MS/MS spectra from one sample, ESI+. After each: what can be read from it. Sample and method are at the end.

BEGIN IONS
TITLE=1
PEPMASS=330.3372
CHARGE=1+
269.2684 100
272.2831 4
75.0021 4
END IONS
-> Best ion formula, uncertain: C20H44NO2+. Much of the strong signal is not assigned to this ion. RT = 8.0 min

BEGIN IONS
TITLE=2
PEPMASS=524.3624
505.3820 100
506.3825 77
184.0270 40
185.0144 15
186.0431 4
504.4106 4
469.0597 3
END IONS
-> Best ion formula, uncertain: C26H53NO7P+. The selected precursor is its M+2 isotope peak. RT = 8.0 min

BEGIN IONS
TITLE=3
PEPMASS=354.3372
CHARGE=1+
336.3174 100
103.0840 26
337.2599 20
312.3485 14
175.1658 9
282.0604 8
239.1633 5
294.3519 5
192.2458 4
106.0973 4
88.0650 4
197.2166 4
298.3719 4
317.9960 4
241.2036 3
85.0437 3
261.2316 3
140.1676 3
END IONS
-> Best ion formula, uncertain: C22H44NO2+. Much of the strong signal is not assigned to this ion. RT = 8.4 min

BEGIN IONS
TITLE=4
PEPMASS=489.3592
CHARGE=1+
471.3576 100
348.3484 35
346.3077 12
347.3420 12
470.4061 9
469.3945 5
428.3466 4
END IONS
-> Ion formula C30H49O5+; adduct and structure open. This scan alone may not settle the call. Much of the strong signal is not assigned to this ion. RT = 8.1 min

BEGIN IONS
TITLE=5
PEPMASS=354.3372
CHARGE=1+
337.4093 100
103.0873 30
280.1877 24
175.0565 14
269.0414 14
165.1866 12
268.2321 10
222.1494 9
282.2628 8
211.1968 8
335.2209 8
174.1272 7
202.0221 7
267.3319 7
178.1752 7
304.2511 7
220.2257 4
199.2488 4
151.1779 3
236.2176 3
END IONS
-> Best ion formula, uncertain: C22H44NO2+. Much of the strong signal is not assigned to this ion. RT = 8.0 min

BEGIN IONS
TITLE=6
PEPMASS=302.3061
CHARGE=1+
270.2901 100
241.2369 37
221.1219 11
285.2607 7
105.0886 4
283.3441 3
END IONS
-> Best ion formula, uncertain: C18H40NO2+. RT = 8.3 min

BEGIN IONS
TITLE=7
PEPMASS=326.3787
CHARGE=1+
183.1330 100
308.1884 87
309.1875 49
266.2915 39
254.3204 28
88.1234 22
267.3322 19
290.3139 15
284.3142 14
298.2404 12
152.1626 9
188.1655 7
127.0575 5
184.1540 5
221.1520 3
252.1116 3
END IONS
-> Best ion formula, uncertain: C22H48N+. This scan alone may not settle the call. Much of the strong signal is not assigned to this ion. RT = 8.2 min

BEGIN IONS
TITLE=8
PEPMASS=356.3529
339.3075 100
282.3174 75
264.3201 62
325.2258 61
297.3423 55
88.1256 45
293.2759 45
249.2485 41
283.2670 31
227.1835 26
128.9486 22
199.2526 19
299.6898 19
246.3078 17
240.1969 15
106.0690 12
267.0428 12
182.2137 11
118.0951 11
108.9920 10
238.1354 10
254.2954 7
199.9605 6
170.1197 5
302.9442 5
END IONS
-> Best ion formula, uncertain: C22H46NO2+. Much of the strong signal is not assigned to this ion. RT = 8.0 min

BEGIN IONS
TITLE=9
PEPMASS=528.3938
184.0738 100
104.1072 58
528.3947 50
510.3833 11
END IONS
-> Neutral losses: H2O to 510.3833. Fragments with one fitting formula: 104.1072 C5H14NO+. RT = 8.0 min

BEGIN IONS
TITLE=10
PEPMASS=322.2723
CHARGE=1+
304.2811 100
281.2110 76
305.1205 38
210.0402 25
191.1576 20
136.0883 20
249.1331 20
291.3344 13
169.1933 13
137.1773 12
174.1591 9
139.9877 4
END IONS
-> Ion formula C18H37NNaO2+; adduct and structure open. Another ion of the same compound would help confirm this. Much of the strong signal is not assigned to this ion. RT = 8.5 min

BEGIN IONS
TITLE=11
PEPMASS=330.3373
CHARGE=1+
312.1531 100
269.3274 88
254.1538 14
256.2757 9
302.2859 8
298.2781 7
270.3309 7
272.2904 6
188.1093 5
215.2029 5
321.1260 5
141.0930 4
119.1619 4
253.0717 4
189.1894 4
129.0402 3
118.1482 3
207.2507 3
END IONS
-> Ion formula C20H44NO2+; adduct and structure open. This scan alone may not settle the call. Much of the strong signal is not assigned to this ion. RT = 8.4 min

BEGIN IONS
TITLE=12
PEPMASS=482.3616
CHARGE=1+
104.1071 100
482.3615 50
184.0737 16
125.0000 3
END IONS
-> Probably LPC O-16:0, C24H52NO6P, as [M+H]+. (p = 0.84). RT = 8.4 min.
Assigned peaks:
- m/z 482.3615 C24H53NO6P+ precursor
- m/z 184.0737 C5H15NO4P+
- m/z 104.1071 C5H14NO+

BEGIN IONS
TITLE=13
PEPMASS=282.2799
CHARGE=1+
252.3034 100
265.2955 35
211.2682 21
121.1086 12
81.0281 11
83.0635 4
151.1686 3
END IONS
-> Best ion formula, uncertain: C18H36NO+. This scan alone may not settle the call. Much of the strong signal is not assigned to this ion. RT = 8.4 min

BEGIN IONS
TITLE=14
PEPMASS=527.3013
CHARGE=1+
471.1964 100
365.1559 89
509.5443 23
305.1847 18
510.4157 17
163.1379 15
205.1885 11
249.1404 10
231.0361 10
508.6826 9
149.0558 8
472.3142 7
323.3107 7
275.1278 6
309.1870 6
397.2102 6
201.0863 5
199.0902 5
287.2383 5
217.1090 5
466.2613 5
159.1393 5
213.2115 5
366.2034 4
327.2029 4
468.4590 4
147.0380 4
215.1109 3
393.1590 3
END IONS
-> Best ion formula, uncertain: C31H43O7+. This scan alone may not settle the call. Much of the strong signal is not assigned to this ion. RT = 8.3 min

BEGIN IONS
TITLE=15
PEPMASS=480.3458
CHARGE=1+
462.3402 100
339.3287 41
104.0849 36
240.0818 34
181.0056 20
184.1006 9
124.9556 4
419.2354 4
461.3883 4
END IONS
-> Ion formula C24H51NO6P+; adduct and structure open. This scan alone may not settle the call. RT = 8.3 min

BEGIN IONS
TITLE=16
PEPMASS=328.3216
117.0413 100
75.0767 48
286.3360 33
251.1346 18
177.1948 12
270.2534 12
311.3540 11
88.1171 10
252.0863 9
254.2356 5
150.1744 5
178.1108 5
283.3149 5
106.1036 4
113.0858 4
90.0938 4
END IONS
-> Best ion formula, uncertain: C20H42NO2+. Much of the strong signal is not assigned to this ion. RT = 8.1 min

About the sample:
Organism or sample type: Homo sapiens
Instrument: LTQ Orbitrap Velos
Study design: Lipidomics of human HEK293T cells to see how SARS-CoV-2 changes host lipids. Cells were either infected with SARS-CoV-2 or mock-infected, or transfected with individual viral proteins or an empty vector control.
Sample: strain: HEK293T; treatment: empty vector control (PLVX); time: 48 h; material: cells
Project: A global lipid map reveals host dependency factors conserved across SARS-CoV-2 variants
